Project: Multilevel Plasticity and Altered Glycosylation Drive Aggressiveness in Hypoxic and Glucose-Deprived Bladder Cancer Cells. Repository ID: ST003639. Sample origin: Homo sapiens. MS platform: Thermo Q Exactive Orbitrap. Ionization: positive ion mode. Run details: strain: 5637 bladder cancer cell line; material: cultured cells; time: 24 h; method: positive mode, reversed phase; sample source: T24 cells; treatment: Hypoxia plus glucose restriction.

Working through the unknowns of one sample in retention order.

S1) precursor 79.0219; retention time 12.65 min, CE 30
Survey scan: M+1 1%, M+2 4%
{"mz": [61.0115, 62.0193, 62.9907, 63.9986, 79.0220], "int": [272, 65, 38, 910, 999], "assignment": ["C2H5S+ loss of H2O", "", "CH3OS+ loss of CH4", "", "precursor"]}
Interpretation: Best ion formula, uncertain: C2H7OS+.
Structure candidates for C2H6OS [M+H]+, most likely first: 41% Dimethyl sulfoxide, C[S+](C)[O-] | 4% 2-Mercaptoethanol, OCCS | 55% none of these

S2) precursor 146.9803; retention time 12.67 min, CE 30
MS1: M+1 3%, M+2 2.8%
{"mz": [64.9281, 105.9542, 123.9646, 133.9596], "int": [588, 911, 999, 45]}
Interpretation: Likely inorganic or metal-containing ion.

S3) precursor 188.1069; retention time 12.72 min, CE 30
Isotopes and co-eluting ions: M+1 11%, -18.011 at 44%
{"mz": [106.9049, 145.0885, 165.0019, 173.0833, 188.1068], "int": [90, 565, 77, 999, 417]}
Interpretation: Best ion formula, uncertain: C12H14NO+. This spectrum alone may not be enough to confirm it.

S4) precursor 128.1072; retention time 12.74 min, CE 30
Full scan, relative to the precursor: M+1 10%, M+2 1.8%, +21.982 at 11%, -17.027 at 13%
{"mz": [55.0551, 69.0706, 71.0609, 81.0931, 83.0861, 86.0972, 99.9065, 112.0762, 128.1071], "int": [365, 94, 81, 65, 999, 293, 65, 144, 654], "assignment": ["C4H7+ loss of C3H7NO", "C5H9+ loss of C2H5NO", "", "", "C6H11+ loss of CH3NO", "C5H12N+ loss of C2H2O", "", "C6H10NO+ loss of CH4", "precursor"]}
Interpretation: Tentatively N-Cyclohexylformamide, O=CNC1CCCCC1 (C7H13NO, [M+H]+).
Structure candidates for C7H13NO [M+H]+, most likely first: 54% N-Cyclohexylformamide, O=CNC1CCCCC1 | 4% Cyclohexanecarboxamide, NC(=O)C1CCCCC1 | 42% none of these

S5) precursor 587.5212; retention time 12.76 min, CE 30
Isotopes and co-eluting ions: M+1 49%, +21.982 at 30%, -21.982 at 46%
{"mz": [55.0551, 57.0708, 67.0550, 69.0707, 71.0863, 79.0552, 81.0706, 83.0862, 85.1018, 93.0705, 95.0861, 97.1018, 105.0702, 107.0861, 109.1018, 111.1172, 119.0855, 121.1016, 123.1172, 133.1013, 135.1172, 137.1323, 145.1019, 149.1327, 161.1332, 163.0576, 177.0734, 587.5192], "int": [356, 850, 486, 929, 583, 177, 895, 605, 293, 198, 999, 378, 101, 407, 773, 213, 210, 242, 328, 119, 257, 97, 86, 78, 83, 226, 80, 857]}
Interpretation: Candidate ion formulas, none certain: C35H71O6+ 0.30; C42H67O+ 0.15. Fragments with one fitting formula: 161.1332 C12H17+, 149.1327 C11H17+, 145.1019 C11H13+, 137.1323 C10H17+, 135.1172 C10H15+, 133.1013 C10H13+, 123.1172 C9H15+, 121.1016 C9H13+, 119.0855 C9H11+, 111.1172 C8H15+, 109.1018 C8H13+, 107.0861 C8H11+, 105.0702 C8H9+, 97.1018 C7H13+, 95.0861 C7H11+, 93.0705 C7H9+, 85.1018 C6H13+, 83.0862 C6H11+, 81.0706 C6H9+, 79.0552 C6H7+, 71.0863 C5H11+, 69.0707 C5H9+, 67.0550 C5H7+, 57.0708 C4H9+, 55.0551 C4H7+.

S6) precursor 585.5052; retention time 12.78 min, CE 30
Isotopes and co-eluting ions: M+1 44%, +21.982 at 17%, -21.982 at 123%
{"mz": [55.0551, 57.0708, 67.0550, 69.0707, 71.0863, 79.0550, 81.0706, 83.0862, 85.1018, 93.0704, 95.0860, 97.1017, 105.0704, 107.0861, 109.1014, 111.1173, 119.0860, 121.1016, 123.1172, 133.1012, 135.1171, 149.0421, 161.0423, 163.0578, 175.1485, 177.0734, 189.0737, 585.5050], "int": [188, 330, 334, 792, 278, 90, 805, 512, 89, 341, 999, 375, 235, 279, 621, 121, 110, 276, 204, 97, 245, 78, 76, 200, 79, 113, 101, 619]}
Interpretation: Fragments with one fitting formula: 135.1171 C10H15+, 133.1012 C10H13+, 123.1172 C9H15+, 121.1016 C9H13+, 119.0860 C9H11+, 111.1173 C8H15+, 109.1014 C8H13+, 107.0861 C8H11+, 105.0704 C8H9+, 97.1017 C7H13+, 95.0860 C7H11+, 93.0704 C7H9+, 85.1018 C6H13+, 83.0862 C6H11+, 81.0706 C6H9+, 79.0550 C6H7+, 71.0863 C5H11+, 69.0707 C5H9+, 67.0550 C5H7+, 57.0708 C4H9+, 55.0551 C4H7+.

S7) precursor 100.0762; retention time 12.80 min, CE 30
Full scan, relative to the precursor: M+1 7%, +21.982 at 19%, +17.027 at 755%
{"mz": [55.0551, 58.0296, 59.0613, 60.0453, 69.0343, 72.0451, 73.0013, 82.0657, 83.0089, 83.0247, 83.0863, 98.0607, 100.0762], "int": [132, 41, 13, 153, 34, 12, 7, 15, 7, 9, 195, 8, 999], "assignment": ["C4H7+ loss of CH3NO", "C2H4NO+ loss of C3H6", "", "C2H6NO+ loss of C3H4", "C4H5O+ loss of CH5N", "C3H6NO+ loss of C2H4", "", "C5H8N+ loss of H2O", "", "", "", "", "precursor"]}
Interpretation: Best ion formula, uncertain: C5H10NO+.

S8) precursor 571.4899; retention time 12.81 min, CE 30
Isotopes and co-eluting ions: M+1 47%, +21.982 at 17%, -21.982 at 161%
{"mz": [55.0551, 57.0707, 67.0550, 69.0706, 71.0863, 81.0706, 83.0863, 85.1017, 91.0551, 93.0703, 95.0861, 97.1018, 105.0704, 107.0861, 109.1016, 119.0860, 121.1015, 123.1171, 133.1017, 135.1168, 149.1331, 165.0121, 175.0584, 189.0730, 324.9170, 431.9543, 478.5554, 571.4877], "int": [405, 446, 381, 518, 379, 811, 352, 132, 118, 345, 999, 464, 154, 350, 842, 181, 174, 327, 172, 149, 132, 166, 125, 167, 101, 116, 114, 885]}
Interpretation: Fragments with one fitting formula: 149.1331 C11H17+, 135.1168 C10H15+, 133.1017 C10H13+, 123.1171 C9H15+, 121.1015 C9H13+, 119.0860 C9H11+, 109.1016 C8H13+, 107.0861 C8H11+, 105.0704 C8H9+, 97.1018 C7H13+, 95.0861 C7H11+, 93.0703 C7H9+, 91.0551 C7H7+, 85.1017 C6H13+, 83.0863 C6H11+, 81.0706 C6H9+, 71.0863 C5H11+, 69.0706 C5H9+, 67.0550 C5H7+, 57.0707 C4H9+, 55.0551 C4H7+.

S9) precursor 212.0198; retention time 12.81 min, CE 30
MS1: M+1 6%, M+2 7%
{"mz": [90.9781, 136.0218, 165.0096, 167.9936, 194.0099, 206.8109, 212.0201], "int": [123, 145, 240, 899, 999, 160, 698], "assignment": ["", "C7H6NS+ loss of C2H4OS", "", "C7H6NS2+ loss of C2H4O", "C9H8NS2+ loss of H2O", "", "precursor"]}
Interpretation: Tentatively 2-(1,3-benzothiazol-2-ylsulfanyl)ethanol, OCCSc1nc2ccccc2s1 (C9H9NOS2, [M+H]+).
Structure candidates for C9H9NOS2 [M+H]+, most likely first: 70% 2-(1,3-benzothiazol-2-ylsulfanyl)ethanol, OCCSc1nc2ccccc2s1 | 30% none of these

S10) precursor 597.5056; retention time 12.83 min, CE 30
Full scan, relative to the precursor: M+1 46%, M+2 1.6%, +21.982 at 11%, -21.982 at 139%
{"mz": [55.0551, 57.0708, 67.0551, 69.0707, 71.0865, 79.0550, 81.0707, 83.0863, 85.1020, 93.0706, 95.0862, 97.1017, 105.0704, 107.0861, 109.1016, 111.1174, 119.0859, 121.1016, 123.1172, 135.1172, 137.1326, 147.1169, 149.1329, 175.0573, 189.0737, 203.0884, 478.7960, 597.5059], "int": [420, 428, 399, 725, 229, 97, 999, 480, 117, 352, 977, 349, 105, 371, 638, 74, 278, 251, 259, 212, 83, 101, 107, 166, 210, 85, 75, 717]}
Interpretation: Fragments with one fitting formula: 149.1329 C11H17+, 147.1169 C11H15+, 137.1326 C10H17+, 135.1172 C10H15+, 123.1172 C9H15+, 121.1016 C9H13+, 119.0859 C9H11+, 111.1174 C8H15+, 109.1016 C8H13+, 107.0861 C8H11+, 105.0704 C8H9+, 97.1017 C7H13+, 95.0862 C7H11+, 93.0706 C7H9+, 85.1020 C6H13+, 83.0863 C6H11+, 81.0707 C6H9+, 79.0550 C6H7+, 71.0865 C5H11+, 69.0707 C5H9+, 67.0551 C5H7+, 57.0708 C4H9+, 55.0551 C4H7+.

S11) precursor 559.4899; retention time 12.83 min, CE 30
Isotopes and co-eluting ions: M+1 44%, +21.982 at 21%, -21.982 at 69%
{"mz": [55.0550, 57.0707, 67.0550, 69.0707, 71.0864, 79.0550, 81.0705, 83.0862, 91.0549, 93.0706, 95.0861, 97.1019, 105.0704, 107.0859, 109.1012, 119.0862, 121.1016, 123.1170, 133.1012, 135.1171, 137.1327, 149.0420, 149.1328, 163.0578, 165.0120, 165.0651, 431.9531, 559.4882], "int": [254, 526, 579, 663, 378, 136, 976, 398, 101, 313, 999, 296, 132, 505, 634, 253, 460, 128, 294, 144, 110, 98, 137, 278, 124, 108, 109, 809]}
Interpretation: Fragments with one fitting formula: 149.1328 C11H17+, 137.1327 C10H17+, 135.1171 C10H15+, 133.1012 C10H13+, 123.1170 C9H15+, 121.1016 C9H13+, 119.0862 C9H11+, 109.1012 C8H13+, 107.0859 C8H11+, 105.0704 C8H9+, 97.1019 C7H13+, 95.0861 C7H11+, 93.0706 C7H9+, 91.0549 C7H7+, 83.0862 C6H11+, 81.0705 C6H9+, 79.0550 C6H7+, 71.0864 C5H11+, 69.0707 C5H9+, 67.0550 C5H7+, 57.0707 C4H9+, 55.0550 C4H7+.

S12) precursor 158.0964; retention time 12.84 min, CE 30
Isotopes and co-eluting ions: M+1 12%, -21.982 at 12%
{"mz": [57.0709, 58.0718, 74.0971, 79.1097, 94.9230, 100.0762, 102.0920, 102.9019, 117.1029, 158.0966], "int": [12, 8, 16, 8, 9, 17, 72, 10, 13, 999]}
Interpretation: Best ion formula, uncertain: C11H12N+. A better scan would help confirm this.

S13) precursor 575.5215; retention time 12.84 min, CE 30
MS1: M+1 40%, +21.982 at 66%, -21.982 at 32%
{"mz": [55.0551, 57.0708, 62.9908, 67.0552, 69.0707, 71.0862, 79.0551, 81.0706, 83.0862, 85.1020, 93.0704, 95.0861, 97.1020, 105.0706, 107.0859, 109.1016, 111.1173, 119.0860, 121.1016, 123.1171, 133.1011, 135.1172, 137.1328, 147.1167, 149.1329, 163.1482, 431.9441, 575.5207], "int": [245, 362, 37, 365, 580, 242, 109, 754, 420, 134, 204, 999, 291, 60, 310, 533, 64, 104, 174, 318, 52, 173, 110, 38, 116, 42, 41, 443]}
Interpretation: Candidate ion formulas, none certain: C41H67O+ 0.50. Fragments with one fitting formula: 149.1329 C11H17+, 137.1328 C10H17+, 135.1172 C10H15+, 133.1011 C10H13+, 123.1171 C9H15+, 121.1016 C9H13+, 119.0860 C9H11+, 111.1173 C8H15+, 109.1016 C8H13+, 107.0859 C8H11+, 105.0706 C8H9+, 97.1020 C7H13+, 95.0861 C7H11+, 93.0704 C7H9+, 85.1020 C6H13+, 83.0862 C6H11+, 81.0706 C6H9+, 79.0551 C6H7+, 71.0862 C5H11+, 69.0707 C5H9+, 67.0552 C5H7+, 57.0708 C4H9+, 55.0551 C4H7+.

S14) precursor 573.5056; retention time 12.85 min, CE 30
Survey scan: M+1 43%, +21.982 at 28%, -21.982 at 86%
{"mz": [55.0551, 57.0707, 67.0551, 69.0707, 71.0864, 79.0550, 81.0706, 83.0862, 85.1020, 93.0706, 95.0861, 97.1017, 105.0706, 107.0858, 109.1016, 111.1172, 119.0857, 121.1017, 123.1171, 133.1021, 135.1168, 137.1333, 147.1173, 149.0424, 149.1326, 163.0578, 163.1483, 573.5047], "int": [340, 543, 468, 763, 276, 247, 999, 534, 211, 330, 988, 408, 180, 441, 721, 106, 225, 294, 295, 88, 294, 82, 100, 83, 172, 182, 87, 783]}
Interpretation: Candidate ion formulas, none certain: C41H65O+ 0.46. Fragments with one fitting formula: 163.1483 C12H19+, 149.1326 C11H17+, 147.1173 C11H15+, 137.1333 C10H17+, 135.1168 C10H15+, 133.1021 C10H13+, 123.1171 C9H15+, 121.1017 C9H13+, 119.0857 C9H11+, 111.1172 C8H15+, 109.1016 C8H13+, 107.0858 C8H11+, 105.0706 C8H9+, 97.1017 C7H13+, 95.0861 C7H11+, 93.0706 C7H9+, 85.1020 C6H13+, 83.0862 C6H11+, 81.0706 C6H9+, 79.0550 C6H7+, 71.0864 C5H11+, 69.0707 C5H9+, 67.0551 C5H7+, 57.0707 C4H9+, 55.0551 C4H7+.

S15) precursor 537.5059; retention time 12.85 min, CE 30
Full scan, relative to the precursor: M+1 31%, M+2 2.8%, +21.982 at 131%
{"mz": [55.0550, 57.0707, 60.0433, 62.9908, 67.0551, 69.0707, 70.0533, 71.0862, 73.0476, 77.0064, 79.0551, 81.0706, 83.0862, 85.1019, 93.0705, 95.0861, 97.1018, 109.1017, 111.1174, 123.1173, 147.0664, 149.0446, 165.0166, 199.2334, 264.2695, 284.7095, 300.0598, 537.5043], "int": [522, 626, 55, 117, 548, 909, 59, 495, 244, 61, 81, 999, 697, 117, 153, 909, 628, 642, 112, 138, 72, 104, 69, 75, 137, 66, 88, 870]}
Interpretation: Candidate ion formulas, none certain: C35H69OS+ 0.46. Fragments with one fitting formula: 123.1173 C9H15+, 111.1174 C8H15+, 109.1017 C8H13+, 97.1018 C7H13+, 95.0861 C7H11+, 93.0705 C7H9+, 85.1019 C6H13+, 83.0862 C6H11+, 81.0706 C6H9+, 79.0551 C6H7+, 71.0862 C5H11+, 69.0707 C5H9+, 67.0551 C5H7+, 57.0707 C4H9+, 55.0550 C4H7+.

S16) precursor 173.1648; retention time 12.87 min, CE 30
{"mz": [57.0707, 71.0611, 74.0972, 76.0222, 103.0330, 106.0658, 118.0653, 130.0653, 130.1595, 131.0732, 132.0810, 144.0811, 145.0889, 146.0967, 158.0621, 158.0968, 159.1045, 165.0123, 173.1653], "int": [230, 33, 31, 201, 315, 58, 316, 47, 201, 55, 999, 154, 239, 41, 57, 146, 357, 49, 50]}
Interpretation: Best ion formula, uncertain: C9H21N2O+. This spectrum alone may not be enough to confirm it. Much of the strong signal is not assigned to this ion. The spectrum may be mixed.

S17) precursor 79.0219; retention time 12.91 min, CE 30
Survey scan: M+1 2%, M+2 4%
{"mz": [61.0116, 62.0194, 62.9907, 63.9986, 79.0220], "int": [269, 87, 31, 839, 999], "assignment": ["C2H5S+ loss of H2O", "", "", "", "precursor"]}
Interpretation: Best ion formula, uncertain: C2H7OS+.
Structure candidates for C2H6OS [M+H]+, most likely first: 41% Dimethyl sulfoxide, C[S+](C)[O-] | 4% 2-Mercaptoethanol, OCCS | 55% none of these

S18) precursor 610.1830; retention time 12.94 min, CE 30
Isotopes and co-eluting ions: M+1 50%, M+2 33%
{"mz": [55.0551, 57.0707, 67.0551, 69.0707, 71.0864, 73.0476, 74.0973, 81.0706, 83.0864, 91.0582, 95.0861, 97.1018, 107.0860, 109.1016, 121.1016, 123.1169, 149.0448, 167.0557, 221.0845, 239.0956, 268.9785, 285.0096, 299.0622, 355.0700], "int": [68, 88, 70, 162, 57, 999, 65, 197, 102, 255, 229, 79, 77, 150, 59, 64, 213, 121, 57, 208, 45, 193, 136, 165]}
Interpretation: Likely siloxane background ion.

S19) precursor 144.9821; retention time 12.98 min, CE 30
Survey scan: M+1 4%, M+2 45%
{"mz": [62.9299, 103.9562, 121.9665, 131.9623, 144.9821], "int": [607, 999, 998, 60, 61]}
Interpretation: Likely inorganic or metal-containing ion.
